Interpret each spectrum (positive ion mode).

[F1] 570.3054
strong (>30%): 521.252 [C31H37O7+] 461.231 [C29H33O5+] 105.034 [C7H5O+] 297.183 [C20H25O2+] 522.253
medium (5-30%): 462.239 279.172 [C20H23O+] 237.163 [C18H21+] 311.199 [C21H27O2+] 197.127 251.184 [C12H27O5+] 83.052 493.258 [C30H37O6+] 225.128 [C16H17O+]
Best ion formula, uncertain: C32H44NO8+. This scan alone may not settle the call. (p = 0.78). Eluted at 461 s.

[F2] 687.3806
strong (>30%): 569.308 529.277 313.178
medium (5-30%): 295.168 [C20H23O2+] 267.173 83.051 530.277 [C29H40NO8+] 570.311 373.197 355.187 285.190 161.094 [C11H13O+] 331.189 173.096 [C12H13O+]
Best ion formula, uncertain: C37H55N2O10+. This ion alone may not settle the call. (p = 0.56). Eluted at 462 s.

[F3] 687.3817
strong (>30%): 569.311 529.279 295.166 313.177 267.172
medium (5-30%): 83.051 285.184 [C19H25O2+] 570.312 225.125 161.096 [C11H13O+] 530.283 277.160 [C20H21O+] 373.193 355.184 [C17H27N2O6+]
Best ion formula, uncertain: C37H55N2O10+. This ion alone may not settle the call. (p = 0.82). Eluted at 463 s.

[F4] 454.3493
strong (>30%): 259.240 [C19H31+]
medium (5-30%): 437.325 [C26H45O5+] 260.244 239.148 331.261 133.085 438.329 177.162 [C13H21+] 454.351 [C26H48NO5+ precursor]
weak (<5%): 240.148 151.096 435.371 89.061 332.266
Ion C26H48NO5+, likely [M+NH4]+ of C26H44O5; structure open. Likely class: Prenol lipids. (p = 0.82). Eluted at 466 s.
Structure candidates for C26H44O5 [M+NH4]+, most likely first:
- 10% CC(C)C1=CC2CCC3C(C)(C(=O)OCCOCCOCCO)CCCC3(C)C2CC1 (in silico)
- 90% none of these

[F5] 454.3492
strong (>30%): 259.241 [C19H31+]
medium (5-30%): 437.324 [C26H45O5+] 260.244 239.148 133.085 331.263 454.349 [C26H48NO5+ precursor] 438.333 177.162 [C13H21+]
weak (<5%): 135.116 240.148 89.061 332.264 435.366
Ion C26H48NO5+, likely [M+NH4]+ of C26H44O5; structure open. Likely class: Prenol lipids. (p = 0.82). Eluted at 466 s.
Structure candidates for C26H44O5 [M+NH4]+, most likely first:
- 10% CC(C)C1=CC2CCC3C(C)(C(=O)OCCOCCOCCO)CCCC3(C)C2CC1 (in silico)
- 90% none of these

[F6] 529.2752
strong (>30%): 295.166 [C20H23O2+] 313.176 [C20H25O3+] 161.094 267.171 [C19H23O+] 529.271
medium (5-30%): 277.159 [C20H21O+] 341.196 [C18H29O6+] 314.177 355.181 373.198 [C22H29O5+] 119.093 254.147 173.097 [C12H13O+] 285.189
Best ion formula, uncertain: C30H41O8+. This ion alone may not settle the call. (p = 0.56). Eluted at 474 s.

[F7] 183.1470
strong (>30%): 156.138 [C9H18NO+] 72.084
weak (<5%): 141.953 160.013 159.971 164.178 122.072 125.073 153.126 166.012 105.073 157.154 123.084 166.099
Ion C10H19N2O+, likely [M+H]+ of C10H18N2O; structure open. This scan alone may not settle the call. (p = 0.83). Eluted at 474 s.
Structure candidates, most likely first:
- 7% N-(1-cyano-2-methylpropyl)-3-methylbutanamide, CC(C)CC(=O)NC(C#N)C(C)C as [M+H]+
- 3% Valrocemide, CCCC(CCC)C(=O)NCC(N)=O as [M+H-H2O]+
- 3% N-(1-cyano-2-methylpropyl)-2,2-dimethylpropanamide, CC(C)C(C#N)NC(=O)C(C)(C)C as [M+H]+
- 87% none of these

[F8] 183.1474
strong (>30%): 156.140 [C9H18NO+] 183.150 [C10H19N2O+ precursor] 72.084
medium (5-30%): 125.057 157.145 125.075
weak (<5%): 165.107 70.077 146.917 169.051 166.098 155.891 165.056 165.089
Ion C10H19N2O+, likely [M+H]+ of C10H18N2O; structure open. This scan alone may not settle the call. (p = 0.92). Eluted at 475 s.

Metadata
Source given for the study: eudicotyledons
Acquired on: Maxis II q-TOF
Preparation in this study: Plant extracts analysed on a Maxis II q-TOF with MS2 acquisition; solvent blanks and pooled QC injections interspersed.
Material: stem
Study: Various plant parts
Accession: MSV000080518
